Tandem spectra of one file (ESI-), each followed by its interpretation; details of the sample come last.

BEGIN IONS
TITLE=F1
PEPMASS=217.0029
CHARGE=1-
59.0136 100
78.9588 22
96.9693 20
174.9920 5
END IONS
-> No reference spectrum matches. Ranked ion formulas (unconfirmed): C4H11O6P2- (score 0.24, explains 100%). Low-mass fragments fit 59.0136 C2H3O2-. Observed at 15.3 min. CE 35.

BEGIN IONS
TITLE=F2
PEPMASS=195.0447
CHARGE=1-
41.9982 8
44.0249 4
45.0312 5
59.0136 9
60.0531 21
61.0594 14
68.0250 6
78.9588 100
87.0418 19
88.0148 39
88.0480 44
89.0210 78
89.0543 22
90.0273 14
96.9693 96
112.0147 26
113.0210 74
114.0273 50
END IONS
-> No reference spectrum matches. No formula scored well. Low-mass fragments fit 68.0250 C2H2N3-, 59.0136 C2H3O2-. Observed at 15.3 min. CE 35.

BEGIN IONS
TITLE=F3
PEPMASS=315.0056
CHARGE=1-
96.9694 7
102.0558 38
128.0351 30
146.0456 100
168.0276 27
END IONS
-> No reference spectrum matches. Ranked ion formulas (unconfirmed): C7H12N2O8PS- (score 0.83, explains 97%). The first would be C7H13N2O8PS as [M-H]-. If C7H12N2O8PS-: assigned ions: 146.0456 C5H8NO4-, 128.0351 C5H6NO3-, 102.0558 C4H8NO2-, 96.9694 H2O4P-. The spectrum may be mixed. Observed at 12.4 min. CE 35.

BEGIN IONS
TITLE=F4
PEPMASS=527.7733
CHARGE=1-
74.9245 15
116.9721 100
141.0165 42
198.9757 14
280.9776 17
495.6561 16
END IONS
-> Likely inorganic or metal-containing ion. Estimated probability 0.65. Observed at 10.5 min. CE 35.

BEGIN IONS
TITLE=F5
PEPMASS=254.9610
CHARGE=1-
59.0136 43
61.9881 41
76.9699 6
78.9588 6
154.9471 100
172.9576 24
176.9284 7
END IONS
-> Likely inorganic or metal-containing ion. Estimated probability 0.80. The spectrum may be mixed. Observed at 10.2 min. CE 35.

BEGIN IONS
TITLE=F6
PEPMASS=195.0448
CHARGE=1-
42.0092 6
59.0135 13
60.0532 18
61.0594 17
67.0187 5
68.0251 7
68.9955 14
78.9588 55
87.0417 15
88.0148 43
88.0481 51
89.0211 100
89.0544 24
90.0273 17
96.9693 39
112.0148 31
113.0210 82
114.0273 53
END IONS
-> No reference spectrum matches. No formula scored well. Low-mass fragments fit 68.0251 C2H2N3-, 59.0135 C2H3O2-. Observed at 14.5 min. CE 35.

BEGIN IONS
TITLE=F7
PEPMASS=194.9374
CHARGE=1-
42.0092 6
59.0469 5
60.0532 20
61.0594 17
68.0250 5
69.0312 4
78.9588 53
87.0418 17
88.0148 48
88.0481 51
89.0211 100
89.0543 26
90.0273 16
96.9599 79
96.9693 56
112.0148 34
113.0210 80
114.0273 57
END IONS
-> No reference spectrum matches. No formula scored well. Precursor loses H3PO4 to 96.9599. The spectrum may be mixed. Observed at 12.9 min. CE 35.

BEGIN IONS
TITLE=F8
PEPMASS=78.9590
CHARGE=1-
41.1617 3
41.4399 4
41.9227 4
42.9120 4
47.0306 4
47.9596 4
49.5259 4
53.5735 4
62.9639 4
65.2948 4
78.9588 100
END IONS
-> Likely inorganic or metal-containing ion. Estimated probability 0.65. Observed at 15.0 min. CE 35.

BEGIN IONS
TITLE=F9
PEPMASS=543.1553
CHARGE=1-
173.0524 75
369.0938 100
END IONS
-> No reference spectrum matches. Ranked ion formulas (unconfirmed): C31H25F2N2O3S- (score 0.35, explains 95%). Observed at 10.9 min. CE 35.

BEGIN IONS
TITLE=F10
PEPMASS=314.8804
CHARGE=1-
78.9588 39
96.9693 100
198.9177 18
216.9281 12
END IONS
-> Likely inorganic or metal-containing ion. Estimated probability 0.80. The spectrum may be mixed. Observed at 12.6 min. CE 35.

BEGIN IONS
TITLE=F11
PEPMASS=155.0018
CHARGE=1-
59.0136 100 C2H3O2- (loss of CH4O3S)
END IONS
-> Best ion formula, uncertain: C3H7O5S-. The call may need more than this one scan. Estimated probability 0.84. Observed at 11.0 min. CE 35.
Chance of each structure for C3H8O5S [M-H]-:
  LLQ, O=S(=O)(O)CC(O)CO, p=0.45
  2,2-dihydroxypropane-1-sulfonic acid, CC(O)(O)CS(=O)(=O)O, p=0.03
  other, p=0.52

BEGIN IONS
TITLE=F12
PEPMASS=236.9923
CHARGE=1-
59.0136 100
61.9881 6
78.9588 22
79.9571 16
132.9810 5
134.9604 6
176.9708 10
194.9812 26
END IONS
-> Likely inorganic or metal-containing ion. Estimated probability 0.80. The spectrum may be mixed. Observed at 13.5 min. CE 35.

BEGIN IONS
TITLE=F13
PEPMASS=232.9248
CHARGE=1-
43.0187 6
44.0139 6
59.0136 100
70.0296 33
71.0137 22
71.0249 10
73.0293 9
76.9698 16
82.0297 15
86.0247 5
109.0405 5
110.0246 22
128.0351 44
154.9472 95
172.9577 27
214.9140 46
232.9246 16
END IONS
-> Likely inorganic or metal-containing ion. This scan alone may not settle the call. Estimated probability 0.78. The spectrum may be mixed. Observed at 10.7 min. CE 35.

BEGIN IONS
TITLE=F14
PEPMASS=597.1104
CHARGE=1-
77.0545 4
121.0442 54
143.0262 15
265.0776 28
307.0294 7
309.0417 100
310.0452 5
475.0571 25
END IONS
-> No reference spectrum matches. Ranked ion formulas (unconfirmed): C33H20F3N2O4S- (score 0.29, explains 93%). Observed at 10.7 min. CE 35.

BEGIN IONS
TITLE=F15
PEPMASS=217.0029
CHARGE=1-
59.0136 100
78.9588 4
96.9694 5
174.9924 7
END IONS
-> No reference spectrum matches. Ranked ion formulas (unconfirmed): C4H11O6P2- (score 0.30, explains 100%). Low-mass fragments fit 59.0136 C2H3O2-. Observed at 14.0 min. CE 35.

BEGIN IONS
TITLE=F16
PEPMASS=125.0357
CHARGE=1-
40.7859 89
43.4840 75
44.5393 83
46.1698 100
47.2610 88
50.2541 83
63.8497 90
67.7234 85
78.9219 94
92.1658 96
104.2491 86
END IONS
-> Ion formula C5H5N2O2-; adduct and structure open. This scan alone may not settle the call. Some main peaks are unassigned, so the spectrum may be mixed. Observed at 15.1 min. CE 35.

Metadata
Source: Homo sapiens
Acquired on: Thermo Orbitrap Fusion Lumos Tribrid
Preparation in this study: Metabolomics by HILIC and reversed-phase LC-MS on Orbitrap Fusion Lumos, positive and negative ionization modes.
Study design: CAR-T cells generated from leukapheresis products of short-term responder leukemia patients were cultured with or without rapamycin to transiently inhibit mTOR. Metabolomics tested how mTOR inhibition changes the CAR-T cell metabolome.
Method: HILIC negative mode
Material: CAR-T cells
Treatment: untreated control
Health: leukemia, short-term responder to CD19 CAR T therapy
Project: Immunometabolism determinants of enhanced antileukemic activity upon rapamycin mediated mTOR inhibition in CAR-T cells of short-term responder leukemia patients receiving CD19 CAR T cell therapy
